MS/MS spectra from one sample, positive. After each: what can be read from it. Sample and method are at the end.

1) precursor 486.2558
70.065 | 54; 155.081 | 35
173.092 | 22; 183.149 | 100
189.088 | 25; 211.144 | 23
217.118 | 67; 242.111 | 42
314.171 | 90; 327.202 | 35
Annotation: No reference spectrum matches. No formula scored well. Low-mass fragments fit 173.092 C7H13N2O3+, 70.065 C4H8N+. Often a marker: 70.065 (proline immonium); isomers are possible. RT 176 s.

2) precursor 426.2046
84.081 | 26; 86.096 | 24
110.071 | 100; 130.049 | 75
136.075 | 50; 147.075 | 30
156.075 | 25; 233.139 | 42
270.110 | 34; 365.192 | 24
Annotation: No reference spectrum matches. No formula scored well. Low-mass fragments fit 130.049 C5H8NO3+, 110.071 C5H8N3+, 86.096 C5H12N+, 84.081 C5H10N+. Often a marker: 110.071 (histidine immonium), 86.096 (leucine or isoleucine immonium), 84.081 (lysine or pipecolate immonium); isomers are possible. RT 177 s.

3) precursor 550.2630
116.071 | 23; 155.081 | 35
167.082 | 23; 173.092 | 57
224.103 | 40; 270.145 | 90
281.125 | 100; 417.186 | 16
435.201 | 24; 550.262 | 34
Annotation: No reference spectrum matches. No formula scored well. Low-mass fragments fit 173.092 C7H13N2O3+, 155.081 C7H11N2O2+, 116.071 C5H10NO2+. RT 180 s.

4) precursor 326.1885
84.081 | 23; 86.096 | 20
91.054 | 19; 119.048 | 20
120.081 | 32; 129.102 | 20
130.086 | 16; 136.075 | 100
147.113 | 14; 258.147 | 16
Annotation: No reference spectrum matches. No formula scored well. Low-mass fragments fit 147.113 C6H15N2O2+, 136.075 C8H10NO+, 129.102 C6H13N2O+, 120.081 C8H10N+, 91.054 C7H7+, 86.096 C5H12N+, 84.081 C5H10N+. Often a marker: 136.075 (tyrosine immonium), 120.081 (phenylalanine immonium), 91.054 (benzyl or tropylium); isomers are possible. RT 187 s.

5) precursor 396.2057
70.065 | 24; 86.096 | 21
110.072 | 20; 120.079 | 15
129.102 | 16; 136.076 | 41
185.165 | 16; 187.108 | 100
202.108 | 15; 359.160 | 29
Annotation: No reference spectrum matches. No formula scored well. Low-mass fragments fit 136.076 C8H10NO+, 129.102 C6H13N2O+, 70.065 C4H8N+. Often a marker: 136.076 (tyrosine immonium), 70.065 (proline immonium); isomers are possible. RT 189 s.

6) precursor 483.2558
86.097 | 22 <C5H12N+>; 110.071 | 100 <C5H8N3+>
116.070 | 17 <C5H10NO2+>; 120.079 | 28
136.077 | 38; 164.118 | 37 <C9H14N3+>
173.090 | 20; 209.139 | 89 <C10H17N4O+>
210.145 | 17; 237.135 | 30 <C11H17N4O2+>
Annotation: Tentative composition C21H35N6O7+. This ion alone may not settle the call. (p = 0.53). RT 191 s.

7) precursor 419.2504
70.066 | 24 <C4H8N+>; 86.096 | 51 <C5H12N+>
116.069 | 29; 120.080 | 40 <C8H10N+>
129.099 | 26; 136.076 | 49 <C8H10NO+>
156.076 | 23 <C6H10N3O2+>; 159.091 | 100 <C10H11N2+>
183.114 | 23; 245.091 | 29
Annotation: C18H35N4O7+; most likely C18H34N4O7 as [M+H]+. No structure assigned. A better scan would help confirm this. (p = 0.90). RT 192 s.
Ranked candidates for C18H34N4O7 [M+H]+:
CC(C)CC(NC(=O)C(NC(=O)C(CO)NC(=O)C(N)C(C)C)C(C)O)C(=O)O (in silico): 0.06
CCC(C)C(NC(=O)C(NC(=O)C(CO)NC(=O)C(N)C(C)C)C(C)O)C(=O)O (in silico): 0.05
something else: 0.89

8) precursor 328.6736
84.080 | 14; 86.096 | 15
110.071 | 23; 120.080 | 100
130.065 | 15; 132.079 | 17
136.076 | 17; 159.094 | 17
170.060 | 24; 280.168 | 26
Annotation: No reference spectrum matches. No formula scored well. Low-mass fragments fit 120.080 C8H10N+, 110.071 C5H8N3+, 86.096 C5H12N+, 84.080 C5H10N+. Often a marker: 120.080 (phenylalanine immonium), 110.071 (histidine immonium); isomers are possible. RT 194 s.

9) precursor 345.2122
86.096 | 60 <C5H12N+>; 103.053 | 15
110.071 | 39 <C5H8N3+>; 120.080 | 100 <C8H10N+>
141.101 | 33 <C7H13N2O+>; 143.118 | 25 <C7H15N2O+>
183.112 | 25 <C9H15N2O2+>; 186.123 | 17 <C8H16N3O2+>
200.137 | 18; 201.123 | 20 <C9H17N2O3+>
Annotation: C15H29N4O5+; most likely C15H28N4O5 as [M+H]+. No structure assigned. A better scan would help confirm this. (p = 0.93). RT 198 s.
Ranked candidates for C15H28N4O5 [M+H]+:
Asn-Val-Leu, CC(C)CC(NC(=O)C(NC(=O)C(N)CC(N)=O)C(C)C)C(=O)O: 0.17
Asn-Val-Ile, CCC(C)C(NC(=O)C(NC(=O)C(N)CC(N)=O)C(C)C)C(=O)O: 0.05
something else: 0.78

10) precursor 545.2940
155.082 | 57 <C7H11N2O2+>; 173.092 | 60 <C7H13N2O3+>
183.076 | 63 <C8H11N2O3+>; 186.123 | 65 <C8H16N3O2+>
201.086 | 62 <C6H11N5O3+•>; 225.123 | 89 <C11H17N2O3+>
297.119 | 93; 315.130 | 100 <C12H19N4O6+>
447.220 | 91; 486.269 | 83 <C22H38N4O8+•>
Annotation: Tentative composition C23H41N6O9+. A better scan would help confirm this. (p = 0.70). RT 202 s.

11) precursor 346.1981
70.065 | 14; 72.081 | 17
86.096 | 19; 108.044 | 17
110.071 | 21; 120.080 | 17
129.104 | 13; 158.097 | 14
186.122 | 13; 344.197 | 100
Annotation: Tentative composition C15H28N3O6+. A better scan would help confirm this. RT 202 s.

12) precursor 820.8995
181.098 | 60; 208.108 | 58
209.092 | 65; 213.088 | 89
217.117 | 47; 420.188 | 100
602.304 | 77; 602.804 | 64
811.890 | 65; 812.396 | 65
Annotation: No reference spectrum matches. No formula scored well. RT 213 s.

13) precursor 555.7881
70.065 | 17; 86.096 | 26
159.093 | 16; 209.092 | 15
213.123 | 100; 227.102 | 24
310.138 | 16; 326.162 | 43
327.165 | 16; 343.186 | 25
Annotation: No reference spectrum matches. No formula scored well. Low-mass fragments fit 86.096 C5H12N+, 70.065 C4H8N+. Often a marker: 86.096 (leucine or isoleucine immonium), 70.065 (proline immonium); isomers are possible. RT 217 s.

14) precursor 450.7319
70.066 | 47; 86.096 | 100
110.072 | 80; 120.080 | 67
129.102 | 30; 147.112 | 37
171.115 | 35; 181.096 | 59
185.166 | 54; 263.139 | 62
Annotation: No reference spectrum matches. No formula scored well. Low-mass fragments fit 129.102 C6H13N2O+, 120.080 C8H10N+, 86.096 C5H12N+. Often a marker: 120.080 (phenylalanine immonium), 86.096 (leucine or isoleucine immonium); isomers are possible. RT 219 s.

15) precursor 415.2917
72.081 | 28 <C4H10N+>; 86.096 | 89 <C5H12N+>
110.071 | 33 <C5H8N3+>; 120.081 | 27 <C8H10N+>
132.101 | 46 <C6H14NO2+>; 157.135 | 56
185.127 | 51 <C9H17N2O2+>; 185.165 | 100 <C10H21N2O+>
203.137 | 32; 213.160 | 34 <C11H21N2O2+>
Annotation: C20H39N4O5+; most likely C20H38N4O5 as [M+H]+. No structure assigned. (p = 0.72). RT 225 s.

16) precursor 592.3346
70.064 | 17 <C4H8N+>; 86.096 | 13 <C5H12N+>
110.070 | 10; 120.080 | 10 <C8H10N+>
136.076 | 10 <C8H10NO+>; 181.049 | 10 <C9H9O4+>
215.140 | 100 <C10H19N2O3+>; 216.143 | 10
237.124 | 52 <C12H17N2O3+>; 265.119 | 29 <C13H17N2O4+>
Annotation: C29H46N5O8+; most likely C29H45N5O8 as [M+H]+. No structure assigned. Likely class: Polypeptides. A better scan would help confirm this. (p = 0.89). RT 226 s.

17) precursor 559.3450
70.064 | 14 <C4H8N+>; 86.096 | 40 <C5H12N+>
197.128 | 29 <C10H17N2O2+>; 199.180 | 20 <C11H23N2O+>
215.138 | 14; 240.134 | 56 <C11H18N3O3+>
241.140 | 13; 247.111 | 100 <C18H15O+>
258.144 | 44 <C11H20N3O4+>; 371.229 | 19 <C17H31N4O5+>
Annotation: C25H47N6O8+; most likely C25H46N6O8 as [M+H]+. No structure assigned. A better scan would help confirm this. (p = 0.88). RT 228 s.

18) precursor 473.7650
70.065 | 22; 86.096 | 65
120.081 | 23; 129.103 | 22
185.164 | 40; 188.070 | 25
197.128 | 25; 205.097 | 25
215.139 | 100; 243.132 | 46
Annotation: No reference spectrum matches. No formula scored well. Low-mass fragments fit 120.081 C8H10N+, 86.096 C5H12N+, 70.065 C4H8N+. Often a marker: 120.081 (phenylalanine immonium), 86.096 (leucine or isoleucine immonium), 70.065 (proline immonium); isomers are possible. RT 229 s.

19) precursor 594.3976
110.071 | 49 <C5H8N3+>; 120.080 | 24 <C8H10N+>
178.132 | 22; 181.050 | 33 <C9H9O4+>
223.156 | 100 <C13H21NO2+•>; 251.150 | 80 <C12H19N4O2+>
346.222 | 47; 364.236 | 42 <C20H32N2O4+•>
463.299 | 22; 594.393 | 24 <C29H52N7O6+ precursor>
Annotation: C29H52N7O6+; most likely C29H51N7O6 as [M+H]+. No structure assigned. (p = 0.88). RT 231 s.

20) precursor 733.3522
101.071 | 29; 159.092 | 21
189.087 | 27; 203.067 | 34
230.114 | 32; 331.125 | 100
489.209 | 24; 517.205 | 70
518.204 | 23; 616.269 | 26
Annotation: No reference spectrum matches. No formula scored well. Low-mass fragments fit 101.071 C4H9N2O+. RT 233 s.

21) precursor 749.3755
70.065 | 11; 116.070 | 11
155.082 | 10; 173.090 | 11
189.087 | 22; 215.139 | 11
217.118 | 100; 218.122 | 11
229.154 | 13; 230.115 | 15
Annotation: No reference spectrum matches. No formula scored well. Low-mass fragments fit 116.070 C5H10NO2+, 70.065 C4H8N+. RT 238 s.

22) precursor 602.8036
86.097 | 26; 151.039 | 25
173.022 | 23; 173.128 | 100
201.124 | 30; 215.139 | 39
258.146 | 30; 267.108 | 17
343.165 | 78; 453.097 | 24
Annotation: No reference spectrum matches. No formula scored well. Low-mass fragments fit 173.128 C8H17N2O2+, 86.097 C5H12N+. Often a marker: 86.097 (leucine or isoleucine immonium); isomers are possible. RT 249 s.

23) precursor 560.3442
120.081 | 29 <C8H10N+>; 169.098 | 100
217.132 | 44 <C11H15N5+•>; 245.129 | 66
246.132 | 25; 282.180 | 37 <C14H24N3O3+>
316.165 | 93 <C17H22N3O3+>; 413.276 | 26 <C20H37N4O5+>
429.250 | 25 <C23H33N4O4+>; 560.341 | 32 <C29H46N5O6+ precursor>
Annotation: C29H46N5O6+; most likely C29H45N5O6 as [M+H]+. No structure assigned. Likely class: Polypeptides. (p = 0.77). RT 258 s.
Ranked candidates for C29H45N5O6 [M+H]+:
CCC(C)C(NC(=O)C(NC(=O)C(C)NC(=O)C1CCCN1C(=O)C(N)Cc1ccccc1)C(C)CC)C(=O)O (in silico): 0.12
COC(=O)C(NC(=O)C(Cc1ccccc1)NC(=O)C(CC(C)C)NC(=O)C(C)NC(=O)C1CCCN1)C(C)C: 0.03
something else: 0.85

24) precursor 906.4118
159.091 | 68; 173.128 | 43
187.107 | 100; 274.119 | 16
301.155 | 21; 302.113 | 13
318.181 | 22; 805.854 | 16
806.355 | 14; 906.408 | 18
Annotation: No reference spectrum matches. No formula scored well. Low-mass fragments fit 173.128 C8H17N2O2+, 159.091 C10H11N2+. Often a marker: 159.091 (tryptophan immonium); isomers are possible. RT 263 s.

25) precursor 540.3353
148.060 | 36 <C5H10NO4+>; 337.253 | 36
347.273 | 42 <C26H35+>; 357.278 | 100 <C24H37O2+>
358.280 | 51; 365.282 | 66 <C26H37O+>
366.284 | 26; 508.359 | 33
526.364 | 43; 540.337 | 27 <C29H50NO6S+ precursor>
Annotation: Tentative composition C29H50NO6S+. (p = 0.80). RT 303 s.
Ranked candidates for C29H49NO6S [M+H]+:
CC(CCC(=O)N1CCCC(S(=O)(=O)O)C1)C1CCC2C3CCC4CC(O)CCC4(C)C3CC(O)C12C: 0.08
CC(CCC(=O)N1CCCC1CS(=O)(=O)O)C1CCC2C3CCC4CC(O)CCC4(C)C3CC(O)C12C: 0.04
something else: 0.88

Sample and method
Species: Acinonyx jubatus
MS platform: maXis
Run details: method: C18 positive ESI maXis; material: feces; treatment: original diet (Special Beef); health: healthy
Data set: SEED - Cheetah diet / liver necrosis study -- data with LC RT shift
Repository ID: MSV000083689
